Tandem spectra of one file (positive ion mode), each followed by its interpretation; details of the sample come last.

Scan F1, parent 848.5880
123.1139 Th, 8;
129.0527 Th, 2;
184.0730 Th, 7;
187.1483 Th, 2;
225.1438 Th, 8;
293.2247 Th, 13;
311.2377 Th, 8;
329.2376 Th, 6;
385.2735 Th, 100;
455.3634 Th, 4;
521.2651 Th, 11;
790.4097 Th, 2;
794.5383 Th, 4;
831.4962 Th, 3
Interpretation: Tentative composition C48H83NO9P+. Estimated probability 0.77. It comes off at 302 s.

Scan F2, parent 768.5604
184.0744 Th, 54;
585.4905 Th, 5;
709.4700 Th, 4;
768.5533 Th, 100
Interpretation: C43H79NO8P+; most likely C43H78NO8P as [M+H]+. No structure assigned. Estimated probability 0.81. It comes off at 364 s.

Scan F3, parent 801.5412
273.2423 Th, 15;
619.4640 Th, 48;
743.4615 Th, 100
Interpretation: Tentative composition C45H79NaO8P+. Another ion of the same compound would help confirm this. Estimated probability 0.51. It comes off at 368 s.

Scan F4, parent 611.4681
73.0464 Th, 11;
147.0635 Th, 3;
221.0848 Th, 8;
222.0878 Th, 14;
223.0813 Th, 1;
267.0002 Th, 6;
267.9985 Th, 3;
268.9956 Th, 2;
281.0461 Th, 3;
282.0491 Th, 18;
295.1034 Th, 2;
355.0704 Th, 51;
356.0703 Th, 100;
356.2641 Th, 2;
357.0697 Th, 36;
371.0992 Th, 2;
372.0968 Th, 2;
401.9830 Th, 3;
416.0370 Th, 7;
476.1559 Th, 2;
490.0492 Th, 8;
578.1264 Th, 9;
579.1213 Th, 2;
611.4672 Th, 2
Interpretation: Reads as siloxane background ion. Estimated probability 0.95. It comes off at 387 s.

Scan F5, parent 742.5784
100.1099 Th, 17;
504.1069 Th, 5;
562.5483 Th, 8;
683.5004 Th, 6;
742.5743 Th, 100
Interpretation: The ion is C40H82NNaO7P+. Another ion of the same compound would help confirm this. It comes off at 401 s.

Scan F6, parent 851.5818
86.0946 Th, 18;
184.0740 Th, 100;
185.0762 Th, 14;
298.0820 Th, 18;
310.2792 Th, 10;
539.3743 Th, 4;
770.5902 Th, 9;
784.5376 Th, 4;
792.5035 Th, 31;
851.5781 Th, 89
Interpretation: Tentative composition C43H84N2O12P+. This scan alone may not settle the call. Estimated probability 0.72. It comes off at 401 s.

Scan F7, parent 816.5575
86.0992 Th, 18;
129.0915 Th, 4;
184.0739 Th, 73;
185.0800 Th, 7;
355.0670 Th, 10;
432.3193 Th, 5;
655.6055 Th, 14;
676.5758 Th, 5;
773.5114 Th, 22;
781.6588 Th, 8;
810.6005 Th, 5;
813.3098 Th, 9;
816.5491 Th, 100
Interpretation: Tentative composition C47H79NO8P+. Likely class: Glycerophospholipids. Estimated probability 0.81. It comes off at 405 s.

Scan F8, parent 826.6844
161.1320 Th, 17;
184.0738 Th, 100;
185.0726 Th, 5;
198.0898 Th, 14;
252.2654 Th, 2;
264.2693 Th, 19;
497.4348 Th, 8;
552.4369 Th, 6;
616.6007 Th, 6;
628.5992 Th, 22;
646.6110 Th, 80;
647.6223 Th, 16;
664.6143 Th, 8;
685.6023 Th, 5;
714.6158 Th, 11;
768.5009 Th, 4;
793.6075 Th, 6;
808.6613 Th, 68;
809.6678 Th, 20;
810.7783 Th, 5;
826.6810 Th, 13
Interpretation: Losses from the precursor: C6H12O6 to 646.6110. By mass alone: 161.1320 C12H17+. It comes off at 422 s.

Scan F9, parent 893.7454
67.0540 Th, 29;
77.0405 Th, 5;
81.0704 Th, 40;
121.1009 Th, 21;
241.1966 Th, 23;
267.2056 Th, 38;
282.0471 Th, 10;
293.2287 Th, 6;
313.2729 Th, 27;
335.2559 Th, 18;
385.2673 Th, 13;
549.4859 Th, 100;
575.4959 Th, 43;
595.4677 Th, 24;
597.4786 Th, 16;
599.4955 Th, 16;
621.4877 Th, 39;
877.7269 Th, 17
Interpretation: By mass alone: 121.1009 C9H13+, 81.0704 C6H9+, 67.0540 C5H7+. It comes off at 465 s.

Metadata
Mass spectrometer: 6560 Q-TOF LC/MS
Study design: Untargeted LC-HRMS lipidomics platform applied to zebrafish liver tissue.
This injection: run type: pooled QC
Title: Lipidomics of zebrafish liver tissues
Keywords: lipidomics
Accession: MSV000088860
